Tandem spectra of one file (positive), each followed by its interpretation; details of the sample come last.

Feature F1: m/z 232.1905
88.0762,59% "C4H10NO+"
95.0860,2%
106.0866,100% "C4H12NO2+"
109.1014,6% "C8H13+"
113.0598,2%
119.0857,4%
127.1118,2%
137.0960,14%
155.1066,4% "C9H15O2+"
165.0909,25%
169.1222,8% "C10H17O2+"
171.1378,36% "C10H19O2+"
183.1017,3%
197.1171,5%
201.1119,4%
214.1799,5% "C12H24NO2+"
215.1277,6%
232.1891,11% "precursor"
Annotation?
Tentatively N,N-bis(2-hydroxyethyl)octanamide, CCCCCCCC(=O)N(CCO)CCO (C12H25NO3, [M+H]+). Class: Fatty Acyls. Elutes at 6.4 min.
Candidates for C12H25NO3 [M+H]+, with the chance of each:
- N,N-bis(2-hydroxyethyl)octanamide, CCCCCCCC(=O)N(CCO)CCO: 0.61
- something else: 0.39

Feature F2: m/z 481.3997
81.0705,6% "C6H9+"
84.0814,5% "C5H10N+ tetrahydropyridinium (piperidine type)"
89.0602,2%
95.0861,3% "C7H11+"
97.0651,6% "C6H9O+"
109.0653,2% "C7H9O+"
109.1015,1%
121.1014,1%
123.0809,2%
123.1171,9% "C9H15+"
137.0961,3%
140.1434,43% "C9H18N+ (piece *C1CC(C)(C)NC(C)(C)C1)"
151.0755,1%
155.1071,1%
159.1170,1%
342.2639,10% "C19H36NO4+ (piece *OC(=O)CCCCCCCCC(=O)OC1CC(C)(C)NC(C)(C)C1)"
393.2255,1%
481.3998,100% "precursor"
Best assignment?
Likely Bis(2,2,6,6-tetramethyl-4-piperidyl)sebacate, CC1(C)CC(OC(=O)CCCCCCCCC(=O)OC2CC(C)(C)NC(C)(C)C2)CC(C)(C)N1 (C28H52N2O4, [M+H]+). Class: Fatty Acyls. Elutes at 6.1 min.
Candidates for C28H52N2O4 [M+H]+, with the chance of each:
- Bis(2,2,6,6-tetramethyl-4-piperidyl)sebacate, CC1(C)CC(OC(=O)CCCCCCCCC(=O)OC2CC(C)(C)NC(C)(C)C2)CC(C)(C)N1: 0.77
- something else: 0.23

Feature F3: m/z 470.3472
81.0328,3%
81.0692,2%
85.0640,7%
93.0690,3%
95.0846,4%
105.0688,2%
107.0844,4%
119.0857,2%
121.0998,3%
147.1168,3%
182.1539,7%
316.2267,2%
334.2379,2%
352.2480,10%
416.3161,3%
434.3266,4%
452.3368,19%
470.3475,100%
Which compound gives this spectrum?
Mass differences fit H2O to 452.3368, 2 H2O to 434.3266, 3 H2O to 416.3161. Ranked ion formulas (unconfirmed): C26H48NO6+ (score 0.96, explains 44%). If right, neutral C26H47NO6, [M+H]+. If C26H48NO6+: assigned ions: 452.3368 C26H46NO5+, 434.3266 C26H44NO4+, 416.3161 C26H42NO3+, 352.2480 C20H34NO4+, 182.1539 C11H20NO+, 147.1168 C11H15+, 119.0857 C9H11+, 85.0640 C5H9O+, 81.0692 C6H9+, 81.0328 C5H5O+. Elutes at 6.2 min.

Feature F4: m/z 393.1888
93.0705,5% "C7H9+"
95.0860,6% "C7H11+"
97.0652,7% "C6H9O+"
107.0858,6% "C8H11+"
109.0651,6% "C7H9O+"
114.0917,5%
123.0806,9%
135.0807,5% "C9H11O+"
169.0859,7% "C9H13O3+"
235.1306,5% "C12H20NaO3+"
280.1620,11%
305.1722,14% "C16H26NaO4+"
331.1880,6% "C18H28NaO4+"
333.1682,8% "C17H26NaO5+"
335.1836,6% "C17H28NaO5+"
347.1853,5%
375.1792,10% "C19H28NaO6+"
393.1885,100% "precursor"
What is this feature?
C19H30NaO7+; most likely C19H30O7 as [M+Na]+. No structure assigned. This ion alone may not settle the call. Elutes at 6.5 min.

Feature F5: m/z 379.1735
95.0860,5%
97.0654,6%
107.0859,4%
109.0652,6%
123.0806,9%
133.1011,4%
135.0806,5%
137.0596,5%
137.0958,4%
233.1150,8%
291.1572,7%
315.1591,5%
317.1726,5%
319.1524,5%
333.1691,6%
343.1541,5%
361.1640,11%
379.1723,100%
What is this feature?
Mass differences fit H2O to 361.1640, 2 H2O to 343.1541, CH2O2 to 333.1691, C2H4O2 to 319.1524. Fragments with one fitting formula: 135.0806 C9H11O+, 133.1011 C10H13+, 109.0652 C7H9O+, 107.0859 C8H11+, 97.0654 C6H9O+, 95.0860 C7H11+. Elutes at 6.0 min.

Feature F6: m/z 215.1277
81.0705,11% "C6H9+"
91.0547,21% "C7H7+"
93.0703,7% "C7H9+"
95.0859,8% "C7H11+"
97.0652,7% "C6H9O+"
105.0702,13% "C8H9+"
107.0858,15% "C8H11+"
109.1015,29% "C8H13+"
119.0857,9% "C9H11+"
123.1169,9% "C9H15+"
133.1012,100% "C10H13+"
137.0961,11%
151.1117,61% "C10H15O+"
161.0961,19% "C11H13O+"
165.0911,9% "C10H13O2+"
179.1067,16% "C11H15O2+"
197.1171,12% "C11H17O3+"
215.1276,79% "precursor"
What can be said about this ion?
A weak lead: FA 11:2;O2, C11H18O4, [M+H]+. Elutes at 5.9 min.

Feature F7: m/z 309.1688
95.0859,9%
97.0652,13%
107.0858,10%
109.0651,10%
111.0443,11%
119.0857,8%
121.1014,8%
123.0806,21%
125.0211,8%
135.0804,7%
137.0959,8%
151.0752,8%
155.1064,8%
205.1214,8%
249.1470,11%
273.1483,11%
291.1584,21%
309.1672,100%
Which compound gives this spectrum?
Mass differences fit H2O to 291.1584, 2 H2O to 273.1483. Fragments with one fitting formula: 155.1064 C9H15O2+, 135.0804 C9H11O+, 119.0857 C9H11+, 111.0443 C6H7O2+, 109.0651 C7H9O+, 107.0858 C8H11+, 97.0652 C6H9O+, 95.0859 C7H11+. Elutes at 6.1 min.

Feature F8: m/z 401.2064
95.0861,4% "C7H11+"
97.0652,11% "C6H9O+"
107.0858,3% "C8H11+"
109.0650,5% "C7H9O+"
111.0807,4% "C7H11O+"
115.0756,4% "C6H11O2+"
121.1013,5%
123.0806,11%
135.0804,20% "C9H11O+"
137.0963,4%
139.0754,5% "C8H11O2+"
145.1009,4% "C11H13+"
147.0804,4% "C10H11O+"
161.0960,16% "C11H13O+"
169.0864,4% "C9H13O3+"
173.0960,30% "C12H13O+"
234.1123,53% "C13H16NO3+"
401.2064,100% "precursor"
Which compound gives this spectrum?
Ion formula probably C22H29N2O5+. Elutes at 6.2 min.

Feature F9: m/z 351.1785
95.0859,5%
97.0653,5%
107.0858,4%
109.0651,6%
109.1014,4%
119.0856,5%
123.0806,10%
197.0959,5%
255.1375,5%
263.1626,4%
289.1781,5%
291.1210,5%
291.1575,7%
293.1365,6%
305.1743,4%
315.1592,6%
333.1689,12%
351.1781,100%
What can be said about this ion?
Mass differences fit H2O to 333.1689, 2 H2O to 315.1592, CH2O2 to 305.1743, C2H4O2 to 291.1575. Fragments with one fitting formula: 119.0856 C9H11+, 109.1014 C8H13+, 109.0651 C7H9O+, 107.0858 C8H11+, 97.0653 C6H9O+, 95.0859 C7H11+. Elutes at 6.2 min.

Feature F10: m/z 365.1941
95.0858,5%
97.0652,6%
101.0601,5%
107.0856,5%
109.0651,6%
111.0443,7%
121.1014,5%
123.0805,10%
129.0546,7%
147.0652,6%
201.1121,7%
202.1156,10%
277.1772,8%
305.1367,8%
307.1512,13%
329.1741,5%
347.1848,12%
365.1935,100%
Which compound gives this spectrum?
Mass differences fit H2O to 347.1848, 2 H2O to 329.1741. Fragments with one fitting formula: 147.0652 C6H11O4+, 129.0546 C6H9O3+, 111.0443 C6H7O2+, 109.0651 C7H9O+, 107.0856 C8H11+, 101.0601 C5H9O2+, 97.0652 C6H9O+, 95.0858 C7H11+. Elutes at 6.5 min.

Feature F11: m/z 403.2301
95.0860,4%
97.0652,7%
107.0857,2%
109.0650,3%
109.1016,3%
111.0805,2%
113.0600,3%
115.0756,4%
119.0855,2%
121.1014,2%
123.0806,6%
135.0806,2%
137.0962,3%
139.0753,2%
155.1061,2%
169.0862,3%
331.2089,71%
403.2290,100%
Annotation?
Ranked ion formulas (unconfirmed): C24H35O3S+ (score 0.82, explains 90%). If C24H35O3S+: peaks explained: 331.2089 C21H31OS+, 115.0756 C6H11O2+, 109.1016 C8H13+, 109.0650 C7H9O+, 97.0652 C6H9O+, 95.0860 C7H11+. Elutes at 6.4 min.

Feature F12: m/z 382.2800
97.0653,27% "C6H9O+"
109.0653,4%
115.0756,100% "C6H11O2+"
117.0912,30% "C6H13O2+"
123.0808,4%
173.1173,6% "C9H17O3+"
175.1330,8% "C9H19O3+"
215.1273,11%
231.1584,6%
301.1434,6%
301.1803,4%
319.1545,6%
329.1382,6%
329.1754,6%
347.1484,10%
347.1865,8%
365.1593,11%
382.2747,16%
Annotation?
C18H40NO7+; most likely C18H36O7 as [M+NH4]+. No structure assigned. Elutes at 6.3 min.

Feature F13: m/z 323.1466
95.0859,8% "C7H11+"
97.0652,15% "C6H9O+"
109.0652,12% "C7H9O+"
119.0856,8% "C9H11+"
121.1013,9%
123.0806,41%
151.0751,10% "C9H11O2+"
159.1168,8% "C12H15+"
161.0960,8% "C11H13O+"
167.0683,9% "C7H12NaO3+"
175.1110,8%
235.1320,21%
263.1253,82% "C13H20NaO4+"
265.1430,16% "C15H21O4+"
287.1641,10%
305.1378,12%
305.1736,16%
323.1464,100% "precursor"
Best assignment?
C15H24NaO6+; most likely C15H24O6 as [M+Na]+. No structure assigned. This ion alone may not settle the call. Elutes at 6.3 min.

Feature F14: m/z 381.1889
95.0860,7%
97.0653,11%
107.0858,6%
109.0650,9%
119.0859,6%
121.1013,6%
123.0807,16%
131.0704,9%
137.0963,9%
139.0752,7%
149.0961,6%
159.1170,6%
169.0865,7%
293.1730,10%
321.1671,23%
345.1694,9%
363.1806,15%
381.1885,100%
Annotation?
Mass differences fit 2 H2O to 345.1694. Fragments with one fitting formula: 169.0865 C9H13O3+, 159.1170 C12H15+, 149.0961 C10H13O+, 131.0704 C6H11O3+, 119.0859 C9H11+, 109.0650 C7H9O+, 107.0858 C8H11+, 97.0653 C6H9O+, 95.0860 C7H11+. Elutes at 6.3 min.

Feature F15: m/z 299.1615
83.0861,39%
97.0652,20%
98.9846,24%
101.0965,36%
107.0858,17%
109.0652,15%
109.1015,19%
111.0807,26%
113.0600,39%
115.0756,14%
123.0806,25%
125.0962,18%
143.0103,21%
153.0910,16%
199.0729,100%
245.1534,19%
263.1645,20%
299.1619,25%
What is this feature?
Fragments with one fitting formula: 125.0962 C8H13O+, 115.0756 C6H11O2+, 113.0600 C6H9O2+, 111.0807 C7H11O+, 109.1015 C8H13+, 109.0652 C7H9O+, 107.0858 C8H11+, 101.0965 C6H13O+, 97.0652 C6H9O+, 83.0861 C6H11+. Ranked ion formulas (unconfirmed): C12H28O6P+ (score 0.30, explains 91%). Elutes at 6.1 min.

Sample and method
Source given for the study: environmental samples
Acquired on: Q Exactive
Preparation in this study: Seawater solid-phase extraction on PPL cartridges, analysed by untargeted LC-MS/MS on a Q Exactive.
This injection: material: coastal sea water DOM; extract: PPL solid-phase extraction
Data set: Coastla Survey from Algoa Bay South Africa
